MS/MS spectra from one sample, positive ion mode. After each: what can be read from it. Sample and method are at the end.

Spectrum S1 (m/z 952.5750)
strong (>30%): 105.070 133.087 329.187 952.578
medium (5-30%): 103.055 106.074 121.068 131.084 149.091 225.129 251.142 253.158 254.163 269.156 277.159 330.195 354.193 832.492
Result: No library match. No formula scored well. Fragments with one fitting formula: 133.087 C6H13O3+, 105.070 C8H9+, 103.055 C8H7+. Commonly read as 133.087 (polyethylene glycol unit), though other structures fit. Observed at 424 s.

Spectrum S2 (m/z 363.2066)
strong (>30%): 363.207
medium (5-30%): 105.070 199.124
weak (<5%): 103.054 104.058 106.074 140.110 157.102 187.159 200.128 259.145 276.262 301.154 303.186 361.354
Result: Likely formula C23H26N2O2 ([M+H]+, ion C23H27N2O2+). (p = 0.71). Observed at 184 s.

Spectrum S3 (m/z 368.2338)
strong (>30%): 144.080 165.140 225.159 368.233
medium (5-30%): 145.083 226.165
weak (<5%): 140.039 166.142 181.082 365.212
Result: Peaks explained: 225.159 C12H21N2O2+, 144.080 C10H10N+. Likely formula C22H29N3O2 ([M+H]+, ion C22H30N3O2+). Class: Indoles and derivatives. (p = 0.81). Observed at 185 s.

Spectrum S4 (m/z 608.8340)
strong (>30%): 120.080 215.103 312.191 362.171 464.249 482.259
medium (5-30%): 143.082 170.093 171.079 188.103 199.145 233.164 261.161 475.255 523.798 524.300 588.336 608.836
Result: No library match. No formula scored well. Fragments with one fitting formula: 120.080 C8H10N+. Commonly read as 120.080 (phenylalanine immonium), though other structures fit. Observed at 191 s.

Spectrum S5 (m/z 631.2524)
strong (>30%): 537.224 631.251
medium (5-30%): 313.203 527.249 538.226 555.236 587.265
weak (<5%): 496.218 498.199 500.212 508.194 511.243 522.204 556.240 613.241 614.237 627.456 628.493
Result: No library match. Tentative formulas, best first: C28H43N2O12S+ 0.25. Neutral losses: H2O to 613.241. Observed at 520 s.

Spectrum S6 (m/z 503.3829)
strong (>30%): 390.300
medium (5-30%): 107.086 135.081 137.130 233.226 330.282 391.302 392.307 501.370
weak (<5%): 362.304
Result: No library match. Tentative formulas, best first: C30H51N2O4+ 0.25. Fragments with one fitting formula: 135.081 C9H11O+, 107.086 C8H11+. Observed at 484 s.

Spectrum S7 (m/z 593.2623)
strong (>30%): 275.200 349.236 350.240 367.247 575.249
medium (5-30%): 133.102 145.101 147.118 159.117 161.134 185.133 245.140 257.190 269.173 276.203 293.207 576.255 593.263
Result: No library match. Tentative formulas, best first: C31H37N4O8+ 0.09. Neutral losses: H2O to 575.249. Fragments with one fitting formula: 159.117 C12H15+, 145.101 C11H13+, 133.102 C10H13+. Observed at 190 s.

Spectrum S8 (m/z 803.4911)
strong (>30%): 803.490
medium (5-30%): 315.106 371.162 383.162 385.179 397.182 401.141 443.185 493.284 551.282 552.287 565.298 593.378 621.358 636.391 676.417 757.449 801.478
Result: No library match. No formula scored well. Neutral losses: C2H6O to 757.449. Observed at 523 s.

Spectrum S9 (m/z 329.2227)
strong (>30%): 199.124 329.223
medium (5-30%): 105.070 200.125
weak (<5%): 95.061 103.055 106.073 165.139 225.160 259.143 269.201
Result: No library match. Tentative formulas, best first: C20H29N2O2+ 0.87. The first would be C20H28N2O2 as [M+H]+. Fragments with one fitting formula: 165.139 C10H17N2+, 105.070 C8H9+, 103.055 C8H7+. Observed at 183 s.

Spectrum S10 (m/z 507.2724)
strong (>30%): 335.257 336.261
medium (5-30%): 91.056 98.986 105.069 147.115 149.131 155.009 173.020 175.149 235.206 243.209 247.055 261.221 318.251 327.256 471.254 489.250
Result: Probably LPG 18:3, C24H43O9P, as [M+H]+. (p = 0.71). Observed at 241 s.

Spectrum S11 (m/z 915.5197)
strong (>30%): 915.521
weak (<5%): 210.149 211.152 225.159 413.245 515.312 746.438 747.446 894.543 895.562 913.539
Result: Likely formula C48H72N6O10 ([M+Na]+, ion C48H72N6NaO10+). Class: Peptidomimetics. Another ion of the same compound would help confirm this. (p = 0.70). Observed at 360 s.

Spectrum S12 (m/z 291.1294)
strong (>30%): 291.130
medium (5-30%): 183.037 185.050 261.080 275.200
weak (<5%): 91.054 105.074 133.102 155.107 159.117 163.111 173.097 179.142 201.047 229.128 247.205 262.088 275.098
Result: Best ion formula, uncertain: C20H20P+. This spectrum alone may not be enough to confirm it. Observed at 176 s.

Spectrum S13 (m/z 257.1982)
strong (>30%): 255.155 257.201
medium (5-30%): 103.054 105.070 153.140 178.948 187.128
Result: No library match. No formula scored well. Fragments with one fitting formula: 105.070 C8H9+. Observed at 178 s.

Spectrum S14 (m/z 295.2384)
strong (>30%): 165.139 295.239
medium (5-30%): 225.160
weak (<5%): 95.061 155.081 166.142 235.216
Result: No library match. Tentative formulas, best first: C17H31N2O2+ 0.80. The first would be C17H30N2O2 as [M+H]+. Fragments with one fitting formula: 165.139 C10H17N2+, 95.061 C5H7N2+. Observed at 183 s.

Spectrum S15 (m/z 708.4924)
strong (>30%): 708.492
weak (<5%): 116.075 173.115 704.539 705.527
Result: Best ion formula, uncertain: C37H66N5O8+. Another ion of the same compound would help confirm this. Observed at 413 s.

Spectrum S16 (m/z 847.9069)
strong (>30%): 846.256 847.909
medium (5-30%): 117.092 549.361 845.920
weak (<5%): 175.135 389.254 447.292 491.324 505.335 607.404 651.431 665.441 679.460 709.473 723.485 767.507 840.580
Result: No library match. No formula scored well. Fragments with one fitting formula: 117.092 C6H13O2+. Observed at 61 s.

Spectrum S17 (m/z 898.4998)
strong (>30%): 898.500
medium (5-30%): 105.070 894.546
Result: Best ion formula, uncertain: C48H69N5NaO10+. Another ion of the same compound would help confirm this. Observed at 348 s.

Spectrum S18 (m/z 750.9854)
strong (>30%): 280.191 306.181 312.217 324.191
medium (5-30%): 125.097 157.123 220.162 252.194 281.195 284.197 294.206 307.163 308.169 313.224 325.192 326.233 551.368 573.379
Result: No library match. No formula scored well. Fragments with one fitting formula: 157.123 C9H17O2+, 125.097 C8H13O+. Observed at 304 s.

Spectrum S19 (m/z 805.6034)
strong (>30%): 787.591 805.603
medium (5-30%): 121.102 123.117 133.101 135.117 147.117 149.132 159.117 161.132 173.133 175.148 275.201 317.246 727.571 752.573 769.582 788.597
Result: Best ion formula, uncertain: C44H85O12+. (p = 0.77). Observed at 203 s.

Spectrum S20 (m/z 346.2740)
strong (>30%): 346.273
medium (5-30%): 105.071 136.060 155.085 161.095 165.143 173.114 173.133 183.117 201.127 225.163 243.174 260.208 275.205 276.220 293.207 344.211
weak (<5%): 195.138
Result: The ion is C22H36NO2+. Observed at 175 s.

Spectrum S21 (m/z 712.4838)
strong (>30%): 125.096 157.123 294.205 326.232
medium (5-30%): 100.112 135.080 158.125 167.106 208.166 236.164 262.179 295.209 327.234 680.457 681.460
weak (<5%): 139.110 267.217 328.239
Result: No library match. No formula scored well. Neutral losses: CH4O to 680.457. Fragments with one fitting formula: 157.123 C9H17O2+, 100.112 C6H14N+. Observed at 222 s.

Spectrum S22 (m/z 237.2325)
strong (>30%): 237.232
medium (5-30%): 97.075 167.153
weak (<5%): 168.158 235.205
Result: Best ion formula, uncertain: C15H29N2+. This spectrum alone may not be enough to confirm it. (p = 0.77). Observed at 186 s.
Chance of each structure for C15H29N2 [M]+: 2-ethyl-1,3-dipentylimidazol-1-ium, CCCCCn1cc[n+](CCCCC)c1CC 0.30 | 2-hexyl-1-methyl-3-pentylimidazol-1-ium, CCCCCCc1n(CCCCC)cc[n+]1C 0.04 | none of these 0.66

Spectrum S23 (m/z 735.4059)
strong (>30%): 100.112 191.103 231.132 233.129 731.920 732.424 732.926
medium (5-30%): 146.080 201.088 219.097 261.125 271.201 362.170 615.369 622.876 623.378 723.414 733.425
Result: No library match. No formula scored well. Fragments with one fitting formula: 146.080 C6H12NO3+, 100.112 C6H14N+. Observed at 197 s.

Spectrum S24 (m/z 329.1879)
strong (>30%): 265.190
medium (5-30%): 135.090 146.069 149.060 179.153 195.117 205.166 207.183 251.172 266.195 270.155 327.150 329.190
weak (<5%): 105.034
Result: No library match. Tentative formulas, best first: C19H25N2O3+ 0.09. Observed at 162 s.

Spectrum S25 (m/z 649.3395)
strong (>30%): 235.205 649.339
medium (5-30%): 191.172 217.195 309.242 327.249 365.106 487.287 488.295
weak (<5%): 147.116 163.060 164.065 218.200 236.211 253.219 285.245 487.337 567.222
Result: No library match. No formula scored well. Neutral losses: C6H10O5 to 487.287. Observed at 214 s.

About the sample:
Species: Cyanobacteria
Instrument: maXis
Dataset: Cyanobacteria Plate 32 33 34
Keywords: cyanobacterial extracts
Accession: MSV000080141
